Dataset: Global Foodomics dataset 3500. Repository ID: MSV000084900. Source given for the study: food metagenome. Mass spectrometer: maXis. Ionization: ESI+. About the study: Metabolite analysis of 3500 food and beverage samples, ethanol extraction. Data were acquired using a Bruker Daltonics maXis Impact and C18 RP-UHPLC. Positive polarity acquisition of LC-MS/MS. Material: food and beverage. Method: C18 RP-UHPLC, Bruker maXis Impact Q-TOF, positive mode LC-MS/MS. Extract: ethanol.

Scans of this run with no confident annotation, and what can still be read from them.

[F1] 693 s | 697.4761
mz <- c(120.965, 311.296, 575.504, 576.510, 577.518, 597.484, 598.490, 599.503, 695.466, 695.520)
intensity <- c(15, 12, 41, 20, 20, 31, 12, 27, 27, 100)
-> Ion formula C39H70O8P+; adduct and structure open. A better scan would help confirm this.

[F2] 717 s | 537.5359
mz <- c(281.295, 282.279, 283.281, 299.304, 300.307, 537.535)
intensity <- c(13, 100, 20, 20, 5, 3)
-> [M+H]+ of C34H68N2O2; a weak lead is N-[2-(hexadecanoylamino)ethyl]hexadecanamide, CCCCCCCCCCCCCCCC(=O)NCCNC(=O)CCCCCCCCCCCCCCC or something close to it.
Candidates for C34H68N2O2 [M+H]+, with the chance of each: N-[2-(hexadecanoylamino)ethyl]hexadecanamide, CCCCCCCCCCCCCCCC(=O)NCCNC(=O)CCCCCCCCCCCCCCC: 0.68; none of these: 0.32
Peaks: m/z 281.295 C18H37N2+; m/z 282.279 C18H36NO+; m/z 299.304 C18H39N2O+; m/z 537.535 C34H69N2O2+ precursor

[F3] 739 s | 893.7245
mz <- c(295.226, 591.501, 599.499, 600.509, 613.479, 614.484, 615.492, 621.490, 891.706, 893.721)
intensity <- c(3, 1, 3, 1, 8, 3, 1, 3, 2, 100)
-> C55H98NaO7+; most likely C55H98O7 as [M+Na]+. No structure assigned. A better scan would help confirm this.
Peaks: m/z 295.226 C18H31O3+; m/z 893.721 C55H98NaO7+ precursor

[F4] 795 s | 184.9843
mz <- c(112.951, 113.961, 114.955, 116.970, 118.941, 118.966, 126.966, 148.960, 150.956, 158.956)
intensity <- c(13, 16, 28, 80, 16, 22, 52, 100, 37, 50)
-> Reads as inorganic or metal-containing ion.
